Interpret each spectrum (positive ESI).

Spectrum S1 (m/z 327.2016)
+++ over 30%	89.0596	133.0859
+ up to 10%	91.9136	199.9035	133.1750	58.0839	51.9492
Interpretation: Tentatively heptaethylene glycol, OCCOCCOCCOCCOCCOCCOCCO (C14H30O8, [M+H]+). Likely class: Organooxygen compounds. Confidence 0.64. Observed at 2.2 min.
Annotated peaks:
m/z 133.0859 C6H13O3+
m/z 89.0596 C4H9O2+
Ranked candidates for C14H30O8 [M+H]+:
heptaethylene glycol, OCCOCCOCCOCCOCCOCCOCCO 0.64
other 0.36

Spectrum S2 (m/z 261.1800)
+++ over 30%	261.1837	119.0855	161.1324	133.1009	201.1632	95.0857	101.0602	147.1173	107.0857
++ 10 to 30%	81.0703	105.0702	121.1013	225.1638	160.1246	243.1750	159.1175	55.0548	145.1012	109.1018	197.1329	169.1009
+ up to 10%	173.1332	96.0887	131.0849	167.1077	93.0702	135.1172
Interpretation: By mass alone: 109.1018 C8H13+, 101.0602 C5H9O2+, 95.0857 C7H11+, 81.0703 C6H9+, 55.0548 C4H7+. Candidate ion formulas, none certain: C12H25N2O4+ 0.23. Observed at 5.1 min.

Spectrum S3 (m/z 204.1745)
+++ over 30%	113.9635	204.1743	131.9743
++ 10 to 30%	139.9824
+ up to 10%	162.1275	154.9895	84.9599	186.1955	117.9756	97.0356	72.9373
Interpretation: Best ion formula, uncertain: C14H22N+. The call may need more than this one scan. Much of the strong signal is not assigned to this ion. Observed at 12.2 min.

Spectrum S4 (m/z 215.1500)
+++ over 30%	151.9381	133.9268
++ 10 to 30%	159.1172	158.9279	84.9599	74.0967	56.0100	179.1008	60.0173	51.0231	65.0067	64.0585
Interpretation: By mass alone: 74.0967 C4H12N+. Observed at 5.5 min.

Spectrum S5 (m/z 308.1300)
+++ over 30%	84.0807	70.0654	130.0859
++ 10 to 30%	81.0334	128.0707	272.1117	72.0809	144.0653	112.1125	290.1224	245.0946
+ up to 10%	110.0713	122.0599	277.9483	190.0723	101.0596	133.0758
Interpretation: By mass alone: 144.0653 C6H10NO3+, 128.0707 C6H10NO2+, 122.0599 C7H8NO+, 112.1125 C7H14N+, 101.0596 C5H9O2+, 84.0807 C5H10N+, 81.0334 C5H5O+, 72.0809 C4H10N+, 70.0654 C4H8N+. Commonly read as 84.0807 (lysine or pipecolate immonium), 70.0654 (proline immonium), though other structures fit. Candidate ion formulas, none certain: C16H22NO3S+ 0.11. Observed at 0.3 min.

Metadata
Source: Rattus norvegicus
Acquired on: Q Exactive
Sample: extract: 50% MeOH; setting: site MI; material: cecum; method: C18 reverse phase, positive mode, Q Exactive
Title: CMI - SEED - Cecum Metabolomics
MassIVE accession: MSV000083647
